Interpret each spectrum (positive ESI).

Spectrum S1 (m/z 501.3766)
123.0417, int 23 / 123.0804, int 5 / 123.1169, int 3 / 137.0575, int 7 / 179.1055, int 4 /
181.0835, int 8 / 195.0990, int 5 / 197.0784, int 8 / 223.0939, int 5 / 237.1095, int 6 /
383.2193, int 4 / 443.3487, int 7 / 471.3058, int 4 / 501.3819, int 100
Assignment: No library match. No confident formula. Low-mass fragments fit 123.1169 C9H15+. Elutes at 11.4 min.

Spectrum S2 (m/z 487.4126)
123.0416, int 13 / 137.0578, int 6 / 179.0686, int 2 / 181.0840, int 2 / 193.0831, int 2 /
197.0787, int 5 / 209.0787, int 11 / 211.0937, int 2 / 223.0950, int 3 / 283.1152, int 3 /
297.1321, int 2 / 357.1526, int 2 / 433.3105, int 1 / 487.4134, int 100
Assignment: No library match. No confident formula. Elutes at 12.1 min.

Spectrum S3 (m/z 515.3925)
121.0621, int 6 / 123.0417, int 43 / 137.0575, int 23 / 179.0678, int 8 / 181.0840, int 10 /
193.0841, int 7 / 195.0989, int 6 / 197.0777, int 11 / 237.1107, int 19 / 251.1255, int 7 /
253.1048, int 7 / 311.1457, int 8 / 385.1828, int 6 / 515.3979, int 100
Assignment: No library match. Formula candidates: C27H56NaO7+ 0.18. Elutes at 11.6 min.

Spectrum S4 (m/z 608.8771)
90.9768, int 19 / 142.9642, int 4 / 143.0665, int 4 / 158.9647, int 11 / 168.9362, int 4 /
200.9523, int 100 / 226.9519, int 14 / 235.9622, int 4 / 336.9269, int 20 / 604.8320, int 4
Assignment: Reads as inorganic or metal-containing ion. (p = 0.80). Elutes at 13.1 min.

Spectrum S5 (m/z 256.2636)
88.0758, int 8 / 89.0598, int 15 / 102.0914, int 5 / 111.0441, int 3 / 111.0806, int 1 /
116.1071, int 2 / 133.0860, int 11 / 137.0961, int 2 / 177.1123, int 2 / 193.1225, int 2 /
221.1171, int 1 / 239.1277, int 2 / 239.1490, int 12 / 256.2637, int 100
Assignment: Tentative composition C16H34NO+. This spectrum alone may not be enough to confirm it. Elutes at 11.2 min.

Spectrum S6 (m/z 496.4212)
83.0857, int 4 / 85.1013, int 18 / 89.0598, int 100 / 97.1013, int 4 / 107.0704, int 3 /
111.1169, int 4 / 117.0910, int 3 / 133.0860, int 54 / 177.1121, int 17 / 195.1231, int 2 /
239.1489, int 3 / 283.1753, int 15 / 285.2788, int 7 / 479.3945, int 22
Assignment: Tentatively 3,6,9,12,15,18-Hexaoxadotriacontan-1-ol, CCCCCCCCCCCCCCOCCOCCOCCOCCOCCOCCO or a related isomer (C26H54O7, [M+NH4]+). Likely class: Organooxygen compounds. (p = 0.59). Elutes at 11.3 min.
Ranked candidates for C26H54O7 [M+NH4]+: 3,6,9,12,15,18-Hexaoxadotriacontan-1-ol, CCCCCCCCCCCCCCOCCOCCOCCOCCOCCOCCO: 0.59; none of these: 0.41
Peak assignments: m/z 479.3945 C26H55O7+ (loss of NH3); m/z 283.1753 C12H27O7+; m/z 97.1013 C7H13+; m/z 85.1013 C6H13+; m/z 83.0857 C6H11+

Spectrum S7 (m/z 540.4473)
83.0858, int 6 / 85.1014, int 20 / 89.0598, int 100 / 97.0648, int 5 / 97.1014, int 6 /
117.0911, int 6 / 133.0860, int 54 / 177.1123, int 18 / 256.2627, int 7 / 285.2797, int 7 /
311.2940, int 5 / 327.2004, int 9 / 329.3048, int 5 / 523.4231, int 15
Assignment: Tentatively CCCCCCCCCCCCCCOCCOCCOCCOCCOCCOCCOCCO or a related isomer (C28H58O8, [M+NH4]+). Likely class: Organooxygen compounds. (p = 0.50). Elutes at 11.3 min.
Ranked candidates for C28H58O8 [M+NH4]+: CCCCCCCCCCCCCCOCCOCCOCCOCCOCCOCCOCCO: 0.50; none of these: 0.50
Peak assignments: m/z 285.2797 C18H37O2+; m/z 117.0911 C6H13O2+; m/z 97.1014 C7H13+; m/z 97.0648 C6H9O+; m/z 85.1014 C6H13+; m/z 83.0858 C6H11+

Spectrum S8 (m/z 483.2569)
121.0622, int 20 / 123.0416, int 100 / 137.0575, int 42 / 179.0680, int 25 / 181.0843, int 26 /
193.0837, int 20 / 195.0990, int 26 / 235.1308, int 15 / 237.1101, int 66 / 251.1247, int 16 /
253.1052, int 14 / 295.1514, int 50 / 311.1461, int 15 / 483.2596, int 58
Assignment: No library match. Formula candidates: C23H40NaO9+ 0.28. Elutes at 12.9 min.

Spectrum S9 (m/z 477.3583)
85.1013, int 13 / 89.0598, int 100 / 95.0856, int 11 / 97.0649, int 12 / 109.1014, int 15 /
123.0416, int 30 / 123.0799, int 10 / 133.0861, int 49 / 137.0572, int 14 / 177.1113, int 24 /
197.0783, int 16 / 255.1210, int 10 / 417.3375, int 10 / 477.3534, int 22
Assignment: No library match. No confident formula. Low-mass fragments fit 133.0861 C6H13O3+, 109.1014 C8H13+, 97.0649 C6H9O+, 95.0856 C7H11+, 89.0598 C4H9O2+, 85.1013 C6H13+. Commonly read as 133.0861 (polyethylene glycol unit), 89.0598 (polyethylene glycol unit), though other structures fit. Elutes at 11.2 min.

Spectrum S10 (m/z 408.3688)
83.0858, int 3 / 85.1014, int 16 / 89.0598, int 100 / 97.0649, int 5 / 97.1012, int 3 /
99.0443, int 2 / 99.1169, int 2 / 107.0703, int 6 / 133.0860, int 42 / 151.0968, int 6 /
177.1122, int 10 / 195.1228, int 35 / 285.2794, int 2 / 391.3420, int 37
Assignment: Tentatively 2-[2-[2-(2-tetradecoxyethoxy)ethoxy]ethoxy]ethanol, CCCCCCCCCCCCCCOCCOCCOCCOCCO or a related isomer (C22H46O5, [M+NH4]+). Likely class: Organooxygen compounds. (p = 0.68). Elutes at 11.4 min.
Ranked candidates for C22H46O5 [M+NH4]+: 2-[2-[2-(2-tetradecoxyethoxy)ethoxy]ethoxy]ethanol, CCCCCCCCCCCCCCOCCOCCOCCOCCO: 0.68; none of these: 0.32
Peak assignments: m/z 391.3420 C22H47O5+ (loss of NH3); m/z 195.1228 C8H19O5+; m/z 151.0968 C6H15O4+; m/z 107.0703 C4H11O3+; m/z 97.0649 C6H9O+; m/z 85.1014 C6H13+

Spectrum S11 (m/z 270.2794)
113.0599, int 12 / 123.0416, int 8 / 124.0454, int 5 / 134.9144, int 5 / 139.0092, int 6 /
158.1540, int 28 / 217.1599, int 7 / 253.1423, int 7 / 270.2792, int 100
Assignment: Tentative composition C17H36NO+. Elutes at 11.2 min.

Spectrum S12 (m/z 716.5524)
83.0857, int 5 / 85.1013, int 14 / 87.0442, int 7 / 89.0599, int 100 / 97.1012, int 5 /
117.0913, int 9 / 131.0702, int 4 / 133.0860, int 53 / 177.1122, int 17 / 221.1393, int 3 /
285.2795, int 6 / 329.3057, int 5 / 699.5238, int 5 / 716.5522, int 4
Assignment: Tentatively CCCCCCCCCCCCCCOCCOCCOCCOCCOCCOCCOCCOCCOCCOCCOCCO or a related isomer (C36H74O12, [M+NH4]+). Likely class: Organooxygen compounds. (p = 0.69). Elutes at 11.3 min.
Ranked candidates for C36H74O12 [M+NH4]+: CCCCCCCCCCCCCCOCCOCCOCCOCCOCCOCCOCCOCCOCCOCCOCCO: 0.69; none of these: 0.31
Peak assignments: m/z 716.5522 C36H78NO12+ (precursor); m/z 699.5238 C36H75O12+ (loss of NH3); m/z 329.3057 C20H41O3+; m/z 285.2795 C18H37O2+; m/z 177.1122 C8H17O4+; m/z 133.0860 C6H13O3+; m/z 117.0913 C6H13O2+; m/z 97.1012 C7H13+; m/z 89.0599 C4H9O2+; m/z 87.0442 C4H7O2+; m/z 85.1013 C6H13+; m/z 83.0857 C6H11+

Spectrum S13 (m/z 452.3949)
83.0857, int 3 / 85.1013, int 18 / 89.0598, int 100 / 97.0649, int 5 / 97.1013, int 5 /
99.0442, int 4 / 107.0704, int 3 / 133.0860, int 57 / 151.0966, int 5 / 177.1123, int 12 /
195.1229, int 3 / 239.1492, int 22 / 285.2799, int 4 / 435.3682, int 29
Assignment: Tentatively CCCCCCCCCCCCCCOCCOCCOCCOCCOCCO or a related isomer (C24H50O6, [M+NH4]+). Likely class: Organooxygen compounds. (p = 0.54). Elutes at 11.4 min.
Ranked candidates for C24H50O6 [M+NH4]+: CCCCCCCCCCCCCCOCCOCCOCCOCCOCCO: 0.54; none of these: 0.46
Peak assignments: m/z 435.3682 C24H51O6+ (loss of NH3); m/z 239.1492 C10H23O6+; m/z 151.0966 C6H15O4+; m/z 97.1013 C7H13+; m/z 97.0649 C6H9O+; m/z 85.1013 C6H13+

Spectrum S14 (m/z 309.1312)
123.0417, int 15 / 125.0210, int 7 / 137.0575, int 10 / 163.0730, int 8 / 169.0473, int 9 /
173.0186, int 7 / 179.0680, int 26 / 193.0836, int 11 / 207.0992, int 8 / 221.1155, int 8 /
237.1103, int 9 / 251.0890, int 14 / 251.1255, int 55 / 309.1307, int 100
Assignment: Ion C14H22NaO6+, likely [M+Na]+ of C14H22O6; structure open. (p = 0.78). Elutes at 12.2 min.
Peak assignments: m/z 309.1307 C14H22NaO6+ (precursor); m/z 251.1255 C12H20NaO4+ (loss of C2H2O2); m/z 251.0890 C11H16NaO5+ (loss of C3H6O); m/z 237.1103 C11H18NaO4+ (loss of C3H4O2); m/z 221.1155 C11H18NaO3+ (loss of C3H4O3); m/z 207.0992 C10H16NaO3+; m/z 193.0836 C9H14NaO3+; m/z 179.0680 C8H12NaO3+; m/z 169.0473 C6H10NaO4+; m/z 163.0730 C8H12NaO2+; m/z 137.0575 C6H10NaO2+; m/z 125.0210 C4H6NaO3+

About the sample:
Species named by the depositors: Coral
MS platform: Q Exactive
Project: Coral Organelles
